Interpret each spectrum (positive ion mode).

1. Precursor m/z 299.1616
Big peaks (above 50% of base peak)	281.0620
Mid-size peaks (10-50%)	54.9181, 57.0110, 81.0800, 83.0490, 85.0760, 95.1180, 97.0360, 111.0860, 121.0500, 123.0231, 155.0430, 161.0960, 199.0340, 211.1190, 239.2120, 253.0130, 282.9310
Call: Ion formula probably C17H24NaO3+. Another ion of the same compound would help confirm this. RT = 13.1 min

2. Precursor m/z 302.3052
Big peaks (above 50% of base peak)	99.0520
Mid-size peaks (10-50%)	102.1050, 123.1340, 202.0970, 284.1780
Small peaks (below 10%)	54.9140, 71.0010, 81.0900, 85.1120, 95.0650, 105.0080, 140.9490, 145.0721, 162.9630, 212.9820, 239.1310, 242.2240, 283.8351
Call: Ion formula probably C18H40NO2+. Some main peaks are unassigned, so the spectrum may be mixed. RT = 13.1 min

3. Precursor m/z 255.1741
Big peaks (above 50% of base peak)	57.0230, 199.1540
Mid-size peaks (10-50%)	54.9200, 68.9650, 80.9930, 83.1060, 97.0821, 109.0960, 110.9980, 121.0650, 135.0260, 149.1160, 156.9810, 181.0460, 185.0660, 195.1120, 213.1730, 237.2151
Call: Unassigned. RT = 13.1 min

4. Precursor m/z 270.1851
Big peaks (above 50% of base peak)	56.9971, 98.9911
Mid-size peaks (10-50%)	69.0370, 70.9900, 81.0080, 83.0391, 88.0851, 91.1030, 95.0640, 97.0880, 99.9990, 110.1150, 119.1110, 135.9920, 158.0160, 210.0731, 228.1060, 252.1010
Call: Unassigned. RT = 13.1 min

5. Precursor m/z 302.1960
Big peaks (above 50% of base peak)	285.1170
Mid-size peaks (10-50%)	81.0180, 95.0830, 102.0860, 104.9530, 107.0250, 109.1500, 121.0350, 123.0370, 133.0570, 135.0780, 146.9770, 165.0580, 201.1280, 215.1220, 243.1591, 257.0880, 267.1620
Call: Ion formula probably C15H28NO5+. Some main peaks are unassigned, so the spectrum may be mixed. RT = 13.1 min

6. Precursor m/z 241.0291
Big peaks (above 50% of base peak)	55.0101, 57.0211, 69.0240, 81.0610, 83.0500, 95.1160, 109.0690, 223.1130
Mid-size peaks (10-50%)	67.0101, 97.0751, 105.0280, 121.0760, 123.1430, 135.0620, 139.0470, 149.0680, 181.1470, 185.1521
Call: Ion formula probably C12H10NaO2S+. Another ion of the same compound would help confirm this. Some main peaks are unassigned, so the spectrum may be mixed. RT = 13.1 min

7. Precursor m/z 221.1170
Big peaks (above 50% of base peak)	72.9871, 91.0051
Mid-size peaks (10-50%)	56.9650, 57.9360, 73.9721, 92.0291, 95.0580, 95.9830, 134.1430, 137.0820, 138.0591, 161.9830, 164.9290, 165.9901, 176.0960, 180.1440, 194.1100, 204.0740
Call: The ion is C13H17O3+. A better scan would help confirm this. Some main peaks are unassigned, so the spectrum may be mixed. RT = 13.1 min

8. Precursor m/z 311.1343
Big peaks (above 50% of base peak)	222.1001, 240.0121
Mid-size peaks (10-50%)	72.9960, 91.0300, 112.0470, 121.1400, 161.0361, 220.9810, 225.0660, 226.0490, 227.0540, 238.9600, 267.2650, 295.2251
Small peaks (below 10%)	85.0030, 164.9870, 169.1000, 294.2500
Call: Reads as siloxane background ion. A better scan would help confirm this. Confidence 0.93. RT = 13.1 min

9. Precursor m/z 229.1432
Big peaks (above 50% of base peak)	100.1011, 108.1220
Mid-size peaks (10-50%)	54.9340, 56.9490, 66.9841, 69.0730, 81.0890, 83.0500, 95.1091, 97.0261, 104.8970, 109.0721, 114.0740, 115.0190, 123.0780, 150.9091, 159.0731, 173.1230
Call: Mass differences fit C5H7NO3 to 100.1011. RT = 13.1 min

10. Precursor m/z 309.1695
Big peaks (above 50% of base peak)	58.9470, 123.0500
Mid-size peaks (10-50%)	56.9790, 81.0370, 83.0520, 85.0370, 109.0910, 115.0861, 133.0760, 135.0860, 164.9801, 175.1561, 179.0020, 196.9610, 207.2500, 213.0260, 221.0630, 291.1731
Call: No confident match or formula. RT = 13.1 min

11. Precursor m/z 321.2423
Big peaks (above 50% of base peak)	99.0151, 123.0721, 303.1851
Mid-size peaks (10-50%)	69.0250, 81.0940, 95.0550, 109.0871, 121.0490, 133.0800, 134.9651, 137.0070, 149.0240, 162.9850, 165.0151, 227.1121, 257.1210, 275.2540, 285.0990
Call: Ion formula probably C20H33O3+. RT = 13.0 min

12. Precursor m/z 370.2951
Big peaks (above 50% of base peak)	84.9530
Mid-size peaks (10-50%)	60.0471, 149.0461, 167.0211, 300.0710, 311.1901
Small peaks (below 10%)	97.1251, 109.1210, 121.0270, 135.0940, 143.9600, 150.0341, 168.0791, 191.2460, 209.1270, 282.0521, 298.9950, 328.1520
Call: Ion formula probably C21H40NO4+. Some main peaks are unassigned, so the spectrum may be mixed. RT = 13.1 min

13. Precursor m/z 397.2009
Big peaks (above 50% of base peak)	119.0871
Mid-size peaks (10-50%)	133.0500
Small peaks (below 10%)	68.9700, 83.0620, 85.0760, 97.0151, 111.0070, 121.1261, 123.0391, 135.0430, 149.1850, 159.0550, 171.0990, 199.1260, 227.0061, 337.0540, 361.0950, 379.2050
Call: The ion is C24H29O5+. A better scan would help confirm this. Some main peaks are unassigned, so the spectrum may be mixed. RT = 13.1 min

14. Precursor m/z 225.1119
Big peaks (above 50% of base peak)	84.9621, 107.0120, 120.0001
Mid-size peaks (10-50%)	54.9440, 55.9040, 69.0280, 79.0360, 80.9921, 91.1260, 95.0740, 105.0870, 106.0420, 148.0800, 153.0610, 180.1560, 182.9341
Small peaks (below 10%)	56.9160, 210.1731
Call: Ion formula probably C12H17O4+. A better scan would help confirm this. Some main peaks are unassigned, so the spectrum may be mixed. RT = 13.1 min

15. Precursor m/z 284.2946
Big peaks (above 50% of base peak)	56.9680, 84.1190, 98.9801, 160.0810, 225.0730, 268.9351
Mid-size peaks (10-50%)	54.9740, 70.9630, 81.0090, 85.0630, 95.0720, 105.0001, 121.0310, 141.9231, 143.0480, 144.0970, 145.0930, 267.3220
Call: Ion formula probably C18H38NO+. Some main peaks are unassigned, so the spectrum may be mixed. RT = 13.1 min

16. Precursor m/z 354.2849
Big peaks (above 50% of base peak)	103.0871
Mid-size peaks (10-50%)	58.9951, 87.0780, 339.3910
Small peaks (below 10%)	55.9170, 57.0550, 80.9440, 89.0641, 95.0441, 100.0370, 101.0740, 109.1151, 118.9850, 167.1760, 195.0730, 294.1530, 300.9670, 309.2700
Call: The ion is C17H40NO6+. A better scan would help confirm this. Some main peaks are unassigned, so the spectrum may be mixed. RT = 13.1 min

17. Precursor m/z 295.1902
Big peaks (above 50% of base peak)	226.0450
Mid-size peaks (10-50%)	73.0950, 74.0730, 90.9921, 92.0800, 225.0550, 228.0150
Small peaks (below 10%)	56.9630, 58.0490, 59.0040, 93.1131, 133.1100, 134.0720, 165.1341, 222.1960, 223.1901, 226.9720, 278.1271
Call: Reads as siloxane background ion. A better scan would help confirm this. Confidence 0.93. RT = 13.1 min

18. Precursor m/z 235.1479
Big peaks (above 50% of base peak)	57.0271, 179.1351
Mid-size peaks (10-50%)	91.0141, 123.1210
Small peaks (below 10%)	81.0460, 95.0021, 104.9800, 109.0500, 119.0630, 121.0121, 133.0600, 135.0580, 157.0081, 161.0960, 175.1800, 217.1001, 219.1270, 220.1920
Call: Ion formula probably C18H19+. A better scan would help confirm this. RT = 13.1 min

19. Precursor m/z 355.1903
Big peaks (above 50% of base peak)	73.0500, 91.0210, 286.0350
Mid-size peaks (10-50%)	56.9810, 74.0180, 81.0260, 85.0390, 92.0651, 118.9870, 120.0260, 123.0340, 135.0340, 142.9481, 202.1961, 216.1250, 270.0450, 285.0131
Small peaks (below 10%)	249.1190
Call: Reads as siloxane background ion. A better scan would help confirm this. Confidence 0.93. RT = 13.0 min

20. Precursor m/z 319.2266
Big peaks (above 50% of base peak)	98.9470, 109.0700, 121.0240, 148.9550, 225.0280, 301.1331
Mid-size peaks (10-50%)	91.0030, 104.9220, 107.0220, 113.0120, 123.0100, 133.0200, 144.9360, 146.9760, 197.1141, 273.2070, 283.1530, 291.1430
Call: Ion formula probably C20H31O3+. RT = 13.1 min

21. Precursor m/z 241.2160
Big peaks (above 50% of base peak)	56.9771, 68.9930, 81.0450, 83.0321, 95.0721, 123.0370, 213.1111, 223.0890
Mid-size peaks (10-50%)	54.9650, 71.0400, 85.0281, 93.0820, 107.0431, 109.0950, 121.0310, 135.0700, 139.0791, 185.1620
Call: No annotation. RT = 13.1 min

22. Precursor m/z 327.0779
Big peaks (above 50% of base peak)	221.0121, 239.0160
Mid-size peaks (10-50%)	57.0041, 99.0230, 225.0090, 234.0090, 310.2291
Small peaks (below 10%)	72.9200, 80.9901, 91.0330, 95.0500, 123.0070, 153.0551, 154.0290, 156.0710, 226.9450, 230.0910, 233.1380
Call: Ranked ion formulas (unconfirmed): C17H12FN2O4+ (score 0.16, explains 54%). RT = 13.1 min

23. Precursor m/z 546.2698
Big peaks (above 50% of base peak)	119.0370 [C7H5NO+•], 120.1420
Mid-size peaks (10-50%)	122.9641, 130.1120, 133.0000, 407.2440 [C26H33NO3+•], 529.3400
Small peaks (below 10%)	115.1410, 164.9510, 305.3670, 343.1511, 344.8720, 391.2471 [C23H35O5+], 399.0070, 435.2220, 456.2310, 485.2660, 498.5750
Call: Ion formula probably C29H40NO9+. Confidence 0.66. RT = 13.1 min

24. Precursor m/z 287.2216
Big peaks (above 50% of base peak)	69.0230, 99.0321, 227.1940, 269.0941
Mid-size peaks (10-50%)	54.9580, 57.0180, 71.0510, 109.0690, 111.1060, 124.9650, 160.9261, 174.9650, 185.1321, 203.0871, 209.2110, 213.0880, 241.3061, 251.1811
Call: Ion formula probably C16H31O4+. Some main peaks are unassigned, so the spectrum may be mixed. RT = 13.0 min

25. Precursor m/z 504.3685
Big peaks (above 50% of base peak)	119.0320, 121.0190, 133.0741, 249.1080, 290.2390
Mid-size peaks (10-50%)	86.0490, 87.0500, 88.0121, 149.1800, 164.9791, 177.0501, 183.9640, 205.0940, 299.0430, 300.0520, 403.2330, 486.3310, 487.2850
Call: Ion formula probably C30H50NO5+. RT = 13.1 min

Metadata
Organism or sample type: Homo sapiens
Acquired on: Orbitrap Eclipse
Study design: Lipidomics of NIST SRM 1950 reference plasma was used to test a capillary LC/nanoelectrospray method on an Orbitrap Tribrid instrument. MS/MS acquisition in the Orbitrap analyzer was compared with acquisition in the quadrupole linear ion trap (QLT), each in triplicate.
Run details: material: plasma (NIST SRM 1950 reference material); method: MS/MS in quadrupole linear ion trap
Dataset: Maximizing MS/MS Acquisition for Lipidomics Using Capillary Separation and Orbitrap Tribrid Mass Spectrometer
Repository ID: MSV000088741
